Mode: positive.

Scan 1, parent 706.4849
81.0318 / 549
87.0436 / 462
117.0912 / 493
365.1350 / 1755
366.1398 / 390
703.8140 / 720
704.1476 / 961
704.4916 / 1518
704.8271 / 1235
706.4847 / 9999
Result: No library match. No confident formula. By mass alone: 117.0912 C6H13O2+, 87.0436 C4H7O2+. RT 10.5 min.

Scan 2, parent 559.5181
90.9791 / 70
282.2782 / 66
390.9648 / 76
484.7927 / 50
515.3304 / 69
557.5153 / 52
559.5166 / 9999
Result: The ion is C34H68N2NaO2+. This ion alone may not settle the call. RT 10.4 min.

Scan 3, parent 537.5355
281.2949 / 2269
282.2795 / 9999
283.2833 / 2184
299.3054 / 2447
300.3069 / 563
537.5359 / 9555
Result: [M+H]+ of C34H68N2O2; a weak lead is N-[2-(hexadecanoylamino)ethyl]hexadecanamide, CCCCCCCCCCCCCCCC(=O)NCCNC(=O)CCCCCCCCCCCCCCC or something close to it. Likely class: Fatty Acyls. RT 10.5 min.
Ranked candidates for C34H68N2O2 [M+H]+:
N-[2-(hexadecanoylamino)ethyl]hexadecanamide, CCCCCCCCCCCCCCCC(=O)NCCNC(=O)CCCCCCCCCCCCCCC (68%)
other (32%)
Peak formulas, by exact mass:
m/z 281.2949 C18H37N2+
m/z 282.2795 C18H36NO+
m/z 299.3054 C18H39N2O+
m/z 537.5359 C34H69N2O2+ (precursor)

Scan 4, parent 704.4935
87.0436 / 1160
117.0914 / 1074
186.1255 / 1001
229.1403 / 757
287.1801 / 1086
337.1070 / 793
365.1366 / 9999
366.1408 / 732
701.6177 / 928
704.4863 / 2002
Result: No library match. No confident formula. By mass alone: 117.0914 C6H13O2+, 87.0436 C4H7O2+. RT 10.4 min.

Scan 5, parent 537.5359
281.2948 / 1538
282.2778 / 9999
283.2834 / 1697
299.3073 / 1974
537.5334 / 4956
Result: [M+H]+ of C34H68N2O2; a weak lead is N-[2-(hexadecanoylamino)ethyl]hexadecanamide, CCCCCCCCCCCCCCCC(=O)NCCNC(=O)CCCCCCCCCCCCCCC or something close to it. A better scan would help confirm this. RT 10.4 min.
Ranked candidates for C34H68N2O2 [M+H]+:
N-[2-(hexadecanoylamino)ethyl]hexadecanamide, CCCCCCCCCCCCCCCC(=O)NCCNC(=O)CCCCCCCCCCCCCCC (70%)
other (30%)
Peak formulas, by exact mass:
m/z 281.2948 C18H37N2+
m/z 282.2778 C18H36NO+
m/z 537.5334 C34H69N2O2+ (precursor)

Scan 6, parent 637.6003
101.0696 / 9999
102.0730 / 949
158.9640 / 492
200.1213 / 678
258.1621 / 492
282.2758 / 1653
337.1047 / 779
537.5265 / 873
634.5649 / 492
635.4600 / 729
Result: Reads as inorganic or metal-containing ion. A better scan would help confirm this. RT 10.5 min.

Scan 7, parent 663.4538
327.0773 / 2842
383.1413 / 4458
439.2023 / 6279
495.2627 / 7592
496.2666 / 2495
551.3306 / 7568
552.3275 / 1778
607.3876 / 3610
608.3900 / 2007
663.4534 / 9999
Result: [M+H]+ of C42H63O4P, probably Tris(2,4-di-tert-butylphenyl)phosphate, CC(C)(C)c1ccc(OP(=O)(Oc2ccc(C(C)(C)C)cc2C(C)(C)C)Oc2ccc(C(C)(C)C)cc2C(C)(C)C)c(C(C)(C)C)c1. Likely class: Organic phosphoric acids and derivatives. RT 10.3 min.
Ranked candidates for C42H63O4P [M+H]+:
Tris(2,4-di-tert-butylphenyl)phosphate, CC(C)(C)c1ccc(OP(=O)(Oc2ccc(C(C)(C)C)cc2C(C)(C)C)Oc2ccc(C(C)(C)C)cc2C(C)(C)C)c(C(C)(C)C)c1 (81%)
other (19%)
Peak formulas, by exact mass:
m/z 327.0773 C18H16O4P+
m/z 383.1413 C22H24O4P+
m/z 439.2023 C26H32O4P+
m/z 495.2627 C30H40O4P+
m/z 607.3876 C38H56O4P+ (loss of C4H8)
m/z 663.4534 C42H64O4P+ (precursor)

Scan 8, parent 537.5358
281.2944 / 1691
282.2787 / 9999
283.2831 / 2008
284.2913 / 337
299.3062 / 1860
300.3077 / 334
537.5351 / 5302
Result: [M+H]+ of C34H68N2O2; a weak lead is N-[2-(hexadecanoylamino)ethyl]hexadecanamide, CCCCCCCCCCCCCCCC(=O)NCCNC(=O)CCCCCCCCCCCCCCC or something close to it. Likely class: Fatty Acyls. RT 10.4 min.
Ranked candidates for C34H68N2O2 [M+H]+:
N-[2-(hexadecanoylamino)ethyl]hexadecanamide, CCCCCCCCCCCCCCCC(=O)NCCNC(=O)CCCCCCCCCCCCCCC (68%)
other (32%)
Peak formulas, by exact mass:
m/z 281.2944 C18H37N2+
m/z 282.2787 C18H36NO+
m/z 299.3062 C18H39N2O+
m/z 537.5351 C34H69N2O2+ (precursor)

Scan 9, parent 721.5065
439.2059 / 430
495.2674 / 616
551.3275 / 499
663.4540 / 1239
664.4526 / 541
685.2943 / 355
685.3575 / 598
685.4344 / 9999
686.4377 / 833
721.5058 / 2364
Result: Ion formula probably C44H70N2O4P+. This ion alone may not settle the call. Some main peaks are unassigned, so the spectrum may be mixed. RT 10.3 min.

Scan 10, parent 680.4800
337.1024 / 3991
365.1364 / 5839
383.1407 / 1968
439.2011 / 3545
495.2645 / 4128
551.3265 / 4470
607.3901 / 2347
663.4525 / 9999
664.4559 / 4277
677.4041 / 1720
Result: [M+NH4]+ of C42H63O4P, probably Tris(2,4-di-tert-butylphenyl)phosphate, CC(C)(C)c1ccc(OP(=O)(Oc2ccc(C(C)(C)C)cc2C(C)(C)C)Oc2ccc(C(C)(C)C)cc2C(C)(C)C)c(C(C)(C)C)c1. Likely class: Organic phosphoric acids and derivatives. RT 10.3 min.
Ranked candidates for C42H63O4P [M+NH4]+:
Tris(2,4-di-tert-butylphenyl)phosphate, CC(C)(C)c1ccc(OP(=O)(Oc2ccc(C(C)(C)C)cc2C(C)(C)C)Oc2ccc(C(C)(C)C)cc2C(C)(C)C)c(C(C)(C)C)c1 (78%)
other (22%)
Peak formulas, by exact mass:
m/z 383.1407 C22H24O4P+
m/z 439.2011 C26H32O4P+
m/z 495.2645 C30H40O4P+
m/z 551.3265 C34H48O4P+
m/z 607.3901 C38H56O4P+ (loss of C4H11N)
m/z 663.4525 C42H64O4P+ (loss of NH3)

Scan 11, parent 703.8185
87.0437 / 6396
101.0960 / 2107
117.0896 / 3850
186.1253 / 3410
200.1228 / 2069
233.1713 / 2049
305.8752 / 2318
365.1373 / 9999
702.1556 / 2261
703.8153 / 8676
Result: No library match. No confident formula. By mass alone: 101.0960 C6H13O+, 87.0437 C4H7O2+. RT 10.5 min.

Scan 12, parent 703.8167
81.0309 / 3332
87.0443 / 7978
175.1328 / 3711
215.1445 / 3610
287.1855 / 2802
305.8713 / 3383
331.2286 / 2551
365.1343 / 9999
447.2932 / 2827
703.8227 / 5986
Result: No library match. No confident formula. By mass alone: 87.0443 C4H7O2+. RT 10.4 min.

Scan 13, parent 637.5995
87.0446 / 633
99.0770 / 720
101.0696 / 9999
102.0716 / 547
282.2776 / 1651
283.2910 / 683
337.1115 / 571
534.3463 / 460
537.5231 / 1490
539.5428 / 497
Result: Reads as inorganic or metal-containing ion. A better scan would help confirm this. RT 10.4 min.

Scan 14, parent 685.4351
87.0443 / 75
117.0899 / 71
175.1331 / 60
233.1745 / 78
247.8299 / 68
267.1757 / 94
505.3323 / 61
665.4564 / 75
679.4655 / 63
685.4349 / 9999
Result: Ion formula probably C42H63NaO4P+. This ion alone may not settle the call. RT 10.3 min.

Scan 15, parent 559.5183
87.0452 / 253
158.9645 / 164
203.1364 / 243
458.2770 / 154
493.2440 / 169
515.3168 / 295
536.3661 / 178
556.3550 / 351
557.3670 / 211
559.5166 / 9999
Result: The ion is C34H68N2NaO2+. This ion alone may not settle the call. RT 10.4 min.

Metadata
Acquired on: maXis
Run type: blank
Project: Danone fermentation study
Tags: fecal, fermentation, fermented foods
